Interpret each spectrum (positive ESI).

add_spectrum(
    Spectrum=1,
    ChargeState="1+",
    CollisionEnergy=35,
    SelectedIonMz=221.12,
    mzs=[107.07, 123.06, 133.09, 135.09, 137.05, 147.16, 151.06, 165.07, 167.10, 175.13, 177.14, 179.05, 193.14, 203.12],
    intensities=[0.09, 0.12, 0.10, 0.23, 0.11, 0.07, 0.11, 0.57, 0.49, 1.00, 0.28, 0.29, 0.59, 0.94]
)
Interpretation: Tentative composition C13H17O3+. This spectrum alone may not be enough to confirm it. tR 22.1 min.

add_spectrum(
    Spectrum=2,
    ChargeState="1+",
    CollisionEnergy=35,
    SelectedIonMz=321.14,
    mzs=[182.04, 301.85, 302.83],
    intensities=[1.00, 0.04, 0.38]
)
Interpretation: Tentative composition C16H21N2O5+. This spectrum alone may not be enough to confirm it. tR 22.2 min.

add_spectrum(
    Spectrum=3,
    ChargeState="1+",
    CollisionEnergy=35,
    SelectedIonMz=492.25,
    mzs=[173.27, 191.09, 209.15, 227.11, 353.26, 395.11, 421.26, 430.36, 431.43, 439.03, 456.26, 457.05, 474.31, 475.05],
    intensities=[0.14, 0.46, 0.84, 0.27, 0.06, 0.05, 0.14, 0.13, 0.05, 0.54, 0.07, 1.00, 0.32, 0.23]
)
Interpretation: Tentative composition C22H38NO11+. This spectrum alone may not be enough to confirm it. tR 22.4 min.

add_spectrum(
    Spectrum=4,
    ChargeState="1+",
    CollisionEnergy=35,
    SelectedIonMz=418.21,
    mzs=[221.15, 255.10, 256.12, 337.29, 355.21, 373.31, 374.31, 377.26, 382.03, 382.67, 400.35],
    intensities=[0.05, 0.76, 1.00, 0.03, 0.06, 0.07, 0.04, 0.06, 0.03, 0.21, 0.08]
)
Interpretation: Tentative composition C19H32NO9+. This spectrum alone may not be enough to confirm it. tR 22.2 min.

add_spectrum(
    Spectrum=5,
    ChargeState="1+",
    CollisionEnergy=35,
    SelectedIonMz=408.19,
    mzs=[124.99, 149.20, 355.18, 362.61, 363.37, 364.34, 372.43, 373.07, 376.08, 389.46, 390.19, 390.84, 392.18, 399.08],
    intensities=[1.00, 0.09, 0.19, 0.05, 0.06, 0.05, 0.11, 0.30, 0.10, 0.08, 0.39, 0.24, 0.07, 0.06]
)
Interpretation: Tentative composition C17H30NO10+. This spectrum alone may not be enough to confirm it. tR 22.4 min.

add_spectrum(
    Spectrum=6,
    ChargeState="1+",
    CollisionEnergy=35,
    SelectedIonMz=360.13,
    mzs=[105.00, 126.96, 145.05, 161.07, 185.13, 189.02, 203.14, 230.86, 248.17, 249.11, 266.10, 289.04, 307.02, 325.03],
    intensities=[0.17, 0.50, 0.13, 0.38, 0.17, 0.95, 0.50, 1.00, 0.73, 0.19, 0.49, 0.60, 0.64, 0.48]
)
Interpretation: Tentative composition C15H22NO9+. This spectrum alone may not be enough to confirm it. tR 22.0 min.

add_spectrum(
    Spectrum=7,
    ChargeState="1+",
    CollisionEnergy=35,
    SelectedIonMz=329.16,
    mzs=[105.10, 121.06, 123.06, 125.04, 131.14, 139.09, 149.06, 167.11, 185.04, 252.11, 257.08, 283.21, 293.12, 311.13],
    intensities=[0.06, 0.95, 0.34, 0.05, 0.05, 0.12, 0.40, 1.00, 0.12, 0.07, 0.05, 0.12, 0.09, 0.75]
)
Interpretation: Tentative composition C16H25O7+. This spectrum alone may not be enough to confirm it. tR 22.3 min.

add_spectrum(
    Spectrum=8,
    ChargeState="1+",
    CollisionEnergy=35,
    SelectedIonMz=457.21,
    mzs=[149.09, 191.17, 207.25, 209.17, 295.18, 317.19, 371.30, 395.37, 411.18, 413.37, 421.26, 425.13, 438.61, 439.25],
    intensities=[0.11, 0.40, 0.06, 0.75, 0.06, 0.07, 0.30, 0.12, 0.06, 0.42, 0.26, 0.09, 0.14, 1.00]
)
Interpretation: Tentative composition C22H33O10+. This spectrum alone may not be enough to confirm it. tR 22.0 min.

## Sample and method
Listed for the study as a whole: Medicago truncatula, blank sample
MS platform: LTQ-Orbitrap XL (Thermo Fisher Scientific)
Sample: organism: Medicago truncatula; cultivar: Jemalong A17; treatment: 15N-labeled; tissue: shoot
Study: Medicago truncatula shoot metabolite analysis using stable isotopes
